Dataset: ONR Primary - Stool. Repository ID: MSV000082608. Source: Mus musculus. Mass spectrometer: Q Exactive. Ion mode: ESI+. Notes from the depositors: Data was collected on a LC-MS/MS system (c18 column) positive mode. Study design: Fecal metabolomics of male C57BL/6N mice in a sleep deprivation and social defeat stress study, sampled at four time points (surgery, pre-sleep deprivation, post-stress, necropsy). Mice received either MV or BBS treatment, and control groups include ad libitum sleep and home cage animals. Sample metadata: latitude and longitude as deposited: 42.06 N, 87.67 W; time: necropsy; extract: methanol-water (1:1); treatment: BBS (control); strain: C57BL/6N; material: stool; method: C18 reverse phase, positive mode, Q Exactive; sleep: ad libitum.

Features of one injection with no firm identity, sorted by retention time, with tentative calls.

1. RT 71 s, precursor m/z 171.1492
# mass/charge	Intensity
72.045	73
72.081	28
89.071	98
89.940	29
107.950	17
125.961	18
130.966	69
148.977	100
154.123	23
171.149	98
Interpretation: Best ion formula, uncertain: C9H19N2O+.
Peak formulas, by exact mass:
  72.045 C3H6NO+ loss of C6H13N
  72.081 C4H10N+ loss of C5H9NO
  89.071 C3H9N2O+ loss of C6H10
  154.123 C9H16NO+ loss of NH3
  171.149 C9H19N2O+ precursor

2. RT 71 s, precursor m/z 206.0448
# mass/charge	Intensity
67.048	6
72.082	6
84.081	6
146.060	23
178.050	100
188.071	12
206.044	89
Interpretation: [M+H]+ of C10H7NO4, probably xanthurenic acid, O=C(O)c1cc(O)c2cccc(O)c2n1.
Peak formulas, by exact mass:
  178.050 C9H8NO3+ loss of CO
  206.044 C10H8NO4+ precursor
Ranked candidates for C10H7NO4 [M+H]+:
  xanthurenic acid, O=C(O)c1cc(O)c2cccc(O)c2n1, p=73%
  none of these, p=27%

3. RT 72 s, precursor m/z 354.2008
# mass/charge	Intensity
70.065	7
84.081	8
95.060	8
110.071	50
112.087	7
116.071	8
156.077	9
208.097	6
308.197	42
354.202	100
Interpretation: Likely formula C17H27N3O5 ([M+H]+, ion C17H28N3O5+).
Peak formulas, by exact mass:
  70.065 C4H8N+
  84.081 C5H10N+
  95.060 C5H7N2+
  110.071 C5H8N3+
  112.087 C5H10N3+
  116.071 C5H10NO2+
  156.077 C6H10N3O2+
  208.097 C11H14NO3+
  308.197 C16H26N3O3+ loss of CH2O2
  354.202 C17H28N3O5+ precursor
Ranked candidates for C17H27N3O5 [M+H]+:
  O=C(O)CCCCCCCCCC(=O)NC(Cc1cnc[nH]1)C(=O)O (in silico), p=18%
  CCCCCC1OC(O)CC1n1cnc(CC(NC(C)=O)C(=O)O)c1, p=3%
  none of these, p=79%

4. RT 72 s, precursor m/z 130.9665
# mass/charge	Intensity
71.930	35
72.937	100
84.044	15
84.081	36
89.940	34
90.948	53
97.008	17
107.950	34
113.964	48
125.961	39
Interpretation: Reads as inorganic or metal-containing ion.

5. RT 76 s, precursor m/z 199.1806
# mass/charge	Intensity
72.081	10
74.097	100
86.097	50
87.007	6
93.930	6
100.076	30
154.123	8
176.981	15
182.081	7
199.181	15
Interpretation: The ion is C11H23N2O+. A better scan would help confirm this.
Peak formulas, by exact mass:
  72.081 C4H10N+
  74.097 C4H12N+
  86.097 C5H12N+
  100.076 C5H10NO+ loss of C6H13N
  154.123 C9H16NO+ loss of C2H7N
  199.181 C11H23N2O+ precursor

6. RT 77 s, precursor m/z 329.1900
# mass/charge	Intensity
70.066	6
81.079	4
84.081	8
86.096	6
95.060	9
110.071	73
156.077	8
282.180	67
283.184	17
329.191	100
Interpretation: Best ion formula, uncertain: C15H26N3O5+. What was isolated is the M+1 isotope of that ion.

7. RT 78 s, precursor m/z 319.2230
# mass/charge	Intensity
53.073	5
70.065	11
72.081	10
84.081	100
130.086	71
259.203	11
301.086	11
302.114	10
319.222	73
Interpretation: Likely formula C15H30N2O5 ([M+H]+, ion C15H31N2O5+). Class: Carboxylic acids and derivatives.
Peak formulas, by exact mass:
  70.065 C4H8N+
  72.081 C4H10N+
  84.081 C5H10N+
  130.086 C6H12NO2+
  319.222 C15H31N2O5+ precursor
Ranked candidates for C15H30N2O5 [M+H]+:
  Pegvaliase, COCCOCCCCCC(=O)NCCCCC(N)C(=O)O, p=35%
  none of these, p=65%

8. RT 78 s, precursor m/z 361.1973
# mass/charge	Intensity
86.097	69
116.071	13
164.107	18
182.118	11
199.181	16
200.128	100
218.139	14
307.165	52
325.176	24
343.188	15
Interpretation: Likely formula C16H28N2O7 ([M+H]+, ion C16H29N2O7+). Class: Carboxylic acids and derivatives.
Peak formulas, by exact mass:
  86.097 C5H12N+
  116.071 C5H10NO2+
  164.107 C10H14NO+
  182.118 C10H16NO2+
  199.181 C11H23N2O+
  200.128 C10H18NO3+
  218.139 C10H20NO4+
  307.165 C16H23N2O4+ loss of 3 H2O
  325.176 C16H25N2O5+ loss of 2 H2O
  343.188 C16H27N2O6+ loss of H2O

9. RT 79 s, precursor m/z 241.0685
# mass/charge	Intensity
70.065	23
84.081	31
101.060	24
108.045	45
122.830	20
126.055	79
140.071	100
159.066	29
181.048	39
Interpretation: Mass differences fit C2H4O2 to 181.048. Low-mass fragments fit 108.045 C6H6NO+, 101.060 C5H9O2+, 70.065 C4H8N+. Commonly read as 70.065 (proline immonium), though other structures fit.

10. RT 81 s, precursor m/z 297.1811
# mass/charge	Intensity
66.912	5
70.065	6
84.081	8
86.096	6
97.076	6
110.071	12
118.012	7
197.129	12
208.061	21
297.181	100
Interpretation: Best ion formula, uncertain: C15H25N2O4+. A better scan would help confirm this.

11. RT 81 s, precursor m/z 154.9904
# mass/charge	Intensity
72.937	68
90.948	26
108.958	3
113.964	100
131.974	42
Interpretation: Reads as inorganic or metal-containing ion.

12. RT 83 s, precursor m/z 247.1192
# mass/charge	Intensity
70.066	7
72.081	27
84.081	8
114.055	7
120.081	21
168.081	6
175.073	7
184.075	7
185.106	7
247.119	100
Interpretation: Candidate ion formulas, none certain: C12H15N4O2+ (91% of fragment height). Top candidate: [M+H]+ of C12H14N4O2. If C12H15N4O2+: main product ions: 120.081 C8H10N+, 114.055 C5H8NO2+, 84.081 C5H10N+, 72.081 C4H10N+, 70.066 C4H8N+.

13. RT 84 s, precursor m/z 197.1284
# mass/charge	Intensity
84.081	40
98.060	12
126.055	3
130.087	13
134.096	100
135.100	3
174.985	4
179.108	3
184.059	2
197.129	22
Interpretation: [M+H]+ of C10H16N2O2, probably alpha-Amino-1H-pyrrole-1-hexanoic acid, NC(CCCCn1cccc1)C(=O)O.
Peak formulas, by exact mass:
  84.081 C5H10N+
  98.060 C5H8NO+ loss of C5H9NO
  130.087 C6H12NO2+ (*CCCCC(N)C(=O)O)
  134.096 C9H12N+ loss of CH5NO2
  197.129 C10H17N2O2+ precursor
Ranked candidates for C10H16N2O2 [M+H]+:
  alpha-Amino-1H-pyrrole-1-hexanoic acid, NC(CCCCn1cccc1)C(=O)O, p=71%
  none of these, p=29%

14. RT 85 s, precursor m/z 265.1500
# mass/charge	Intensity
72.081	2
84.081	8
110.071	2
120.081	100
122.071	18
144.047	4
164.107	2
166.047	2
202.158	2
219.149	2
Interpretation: Low-mass fragments fit 122.071 C6H8N3+, 120.081 C8H10N+, 84.081 C5H10N+. Commonly read as 120.081 (phenylalanine immonium), though other structures fit.

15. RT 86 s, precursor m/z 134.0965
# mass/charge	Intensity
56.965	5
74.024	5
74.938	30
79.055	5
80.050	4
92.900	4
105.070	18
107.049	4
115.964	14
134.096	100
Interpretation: The ion is C9H12N+. May be an in-source fragment.

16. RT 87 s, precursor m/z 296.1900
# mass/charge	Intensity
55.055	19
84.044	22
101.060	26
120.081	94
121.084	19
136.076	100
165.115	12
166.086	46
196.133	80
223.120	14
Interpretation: Low-mass fragments fit 120.081 C8H10N+, 84.044 C4H6NO+, 55.055 C4H7+. Commonly read as 120.081 (phenylalanine immonium), 84.044 (glutamate or glutamine fragment), though other structures fit.

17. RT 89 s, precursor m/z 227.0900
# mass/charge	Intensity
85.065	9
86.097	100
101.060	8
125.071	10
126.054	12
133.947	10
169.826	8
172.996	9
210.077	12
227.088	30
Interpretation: Low-mass fragments fit 125.071 C6H9N2O+, 101.060 C5H9O2+, 85.065 C5H9O+.

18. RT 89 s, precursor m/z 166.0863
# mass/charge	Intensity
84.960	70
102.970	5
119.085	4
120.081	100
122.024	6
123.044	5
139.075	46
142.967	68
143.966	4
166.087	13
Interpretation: Tentatively Phenylalanine, NC(Cc1ccccc1)C(=O)O or a related isomer (C9H11NO2, [M+H]+).
Peak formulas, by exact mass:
  120.081 C8H10N+ loss of CH2O2
  122.024 C6H4NO2+ loss of C3H8
  123.044 C7H7O2+ loss of C2H5N
  139.075 C8H11O2+ loss of HCN
  166.087 C9H12NO2+ precursor
Ranked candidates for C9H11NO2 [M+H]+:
  Phenylalanine, NC(Cc1ccccc1)C(=O)O, p=42%
  none of these, p=58%

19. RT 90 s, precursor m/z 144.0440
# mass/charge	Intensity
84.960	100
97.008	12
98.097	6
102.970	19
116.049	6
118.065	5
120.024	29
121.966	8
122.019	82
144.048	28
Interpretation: Best ion formula, uncertain: C9H6NO+. A better scan would help confirm this. Much of the strong signal is not assigned to this ion.

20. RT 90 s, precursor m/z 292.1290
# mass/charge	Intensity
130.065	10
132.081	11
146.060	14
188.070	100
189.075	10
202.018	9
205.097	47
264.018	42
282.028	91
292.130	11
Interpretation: [M+H]+ of C14H17N3O4; probably NC(CO)C(=O)NC(Cc1c[nH]c2ccccc12)C(=O)O or a near isomer.
Peak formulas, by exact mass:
  130.065 C9H8N+
  132.081 C9H10N+
  146.060 C9H8NO+
  188.070 C11H10NO2+
  205.097 C11H13N2O2+ loss of C3H5NO2
  292.130 C14H18N3O4+ precursor
Ranked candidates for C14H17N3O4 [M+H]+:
  NC(CO)C(=O)NC(Cc1c[nH]c2ccccc12)C(=O)O, p=72%
  none of these, p=28%

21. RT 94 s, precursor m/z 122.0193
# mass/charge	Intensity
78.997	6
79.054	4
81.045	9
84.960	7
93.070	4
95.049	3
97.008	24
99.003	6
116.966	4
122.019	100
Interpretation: Not annotated.

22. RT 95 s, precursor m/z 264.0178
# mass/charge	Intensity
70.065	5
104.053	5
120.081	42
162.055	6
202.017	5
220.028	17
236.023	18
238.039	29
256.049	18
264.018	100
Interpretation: Mass differences fit CO to 236.023, CO2 to 220.028. Low-mass fragments fit 70.065 C4H8N+.

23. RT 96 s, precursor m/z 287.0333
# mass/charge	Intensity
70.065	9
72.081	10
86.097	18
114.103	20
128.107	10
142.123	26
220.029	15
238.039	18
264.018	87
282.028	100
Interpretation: Low-mass fragments fit 86.097 C5H12N+, 72.081 C4H10N+, 70.065 C4H8N+. Commonly read as 86.097 (leucine or isoleucine immonium), though other structures fit.

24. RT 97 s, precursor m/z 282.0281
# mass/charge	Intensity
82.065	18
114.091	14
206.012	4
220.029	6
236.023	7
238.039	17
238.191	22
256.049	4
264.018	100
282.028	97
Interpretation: Mass differences fit H2O to 264.018, CO2 to 238.039. Candidate ion formulas, none certain: C8H12NO8S+ (71% of fragment height). Top candidate: [M+H]+ of C8H11NO8S. If C8H12NO8S+: assigned ions: 264.018 C8H10NO7S+, 238.039 C7H12NO6S+, 236.023 C7H10NO6S+, 114.091 C6H12NO+, 82.065 C5H8N+.

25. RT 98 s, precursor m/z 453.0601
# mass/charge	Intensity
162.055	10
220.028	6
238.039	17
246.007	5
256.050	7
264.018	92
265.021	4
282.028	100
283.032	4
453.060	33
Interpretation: Candidate ion formulas, none certain: C18H17N2O10S+ (100% of fragment height). Top candidate: [M+H]+ of C18H16N2O10S. If C18H17N2O10S+: peaks explained: 282.028 C8H12NO8S+, 264.018 C8H10NO7S+, 246.007 C8H8NO6S+, 220.028 C7H10NO5S+, 162.055 C9H8NO2+.

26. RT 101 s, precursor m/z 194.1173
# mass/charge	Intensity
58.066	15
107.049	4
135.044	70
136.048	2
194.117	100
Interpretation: Likely formula C11H16NO2 ([M]+, ion C11H16NO2+).
Peak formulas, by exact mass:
  58.066 C3H8N+
  107.049 C7H7O+ loss of C4H9NO
  135.044 C8H7O2+ loss of C3H9N
  194.117 C11H16NO2+ precursor
Ranked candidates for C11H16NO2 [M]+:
  (4-carboxyphenyl)methyl-trimethylazanium, C[N+](C)(C)Cc1ccc(C(=O)O)cc1, p=50%
  (3-carboxyphenyl)methyl-trimethylazanium, C[N+](C)(C)Cc1cccc(C(=O)O)c1, p=6%
  none of these, p=44%

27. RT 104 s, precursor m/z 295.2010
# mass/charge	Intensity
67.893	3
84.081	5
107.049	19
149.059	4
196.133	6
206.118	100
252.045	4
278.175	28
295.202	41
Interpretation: The ion is C16H27N2O3+. A better scan would help confirm this.
Peak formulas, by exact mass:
  84.081 C5H10N+
  107.049 C7H7O+
  149.059 C9H9O2+
  196.133 C11H18NO2+ loss of C5H9NO
  206.118 C12H16NO2+ loss of C4H11NO
  278.175 C16H24NO3+ loss of NH3
  295.202 C16H27N2O3+ precursor

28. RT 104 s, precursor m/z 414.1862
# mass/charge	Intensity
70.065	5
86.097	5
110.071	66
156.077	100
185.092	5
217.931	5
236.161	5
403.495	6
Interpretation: Best ion formula, uncertain: C18H28N3O8+. A better scan would help confirm this.
Peak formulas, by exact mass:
  70.065 C4H8N+
  86.097 C5H12N+
  110.071 C5H8N3+
  156.077 C6H10N3O2+
  185.092 C8H13N2O3+
  236.161 C9H22N3O4+

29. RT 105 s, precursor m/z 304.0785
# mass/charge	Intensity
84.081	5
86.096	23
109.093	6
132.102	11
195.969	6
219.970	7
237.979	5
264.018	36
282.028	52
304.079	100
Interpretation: Low-mass fragments fit 86.096 C5H12N+, 84.081 C5H10N+. Commonly read as 86.096 (leucine or isoleucine immonium), though other structures fit.

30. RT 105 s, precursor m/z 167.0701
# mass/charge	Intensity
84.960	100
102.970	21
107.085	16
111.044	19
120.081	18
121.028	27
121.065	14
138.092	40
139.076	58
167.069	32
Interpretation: Mass differences fit CO to 139.076, CH2O2 to 121.065, C2H6O to 121.028. Low-mass fragments fit 121.065 C8H9O+, 111.044 C6H7O2+, 107.085 C8H11+.
